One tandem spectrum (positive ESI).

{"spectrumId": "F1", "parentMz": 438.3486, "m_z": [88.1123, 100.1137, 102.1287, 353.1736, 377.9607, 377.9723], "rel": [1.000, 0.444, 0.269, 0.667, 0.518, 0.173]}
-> Fragments with one fitting formula: 102.1287 C6H16N+, 88.1123 C5H14N+. tR 11.2 min.

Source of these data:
Organism or sample type: Rattus norvegicus
Study design: Rats selectively bred for low (LCR) or high (HCR) running capacity were sampled at rest or after 10 minutes of exercise. Mitochondria isolated from gastrocnemius muscle were profiled by lipidomics-style LC-MS. The design compares exercise versus rest and the two lines.
Sample metadata: method: positive mode; strain: high capacity runner (HCR); material: isolated skeletal muscle mitochondria (gastrocnemius); treatment: 10 minutes exercise
Study: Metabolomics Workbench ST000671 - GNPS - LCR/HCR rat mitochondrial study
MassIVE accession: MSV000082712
